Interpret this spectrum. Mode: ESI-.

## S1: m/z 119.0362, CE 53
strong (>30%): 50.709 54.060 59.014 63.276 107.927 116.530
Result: Best ion formula, uncertain: C5H3N4-. Much of the strong signal is not assigned to this ion. The spectrum may be mixed. Retention time: 812 s.

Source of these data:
Organism: Rattus norvegicus
Instrument: Thermo Q Exactive Orbitrap
Health: control (group housed)
Material: serum
Time: 3 weeks treatment
Treatment: vehicle (saline)
This injection: group: Control; chromatography: HILIC; SeQuant ZIC-HILIC (150 x 2.1mm,5um)
Dataset: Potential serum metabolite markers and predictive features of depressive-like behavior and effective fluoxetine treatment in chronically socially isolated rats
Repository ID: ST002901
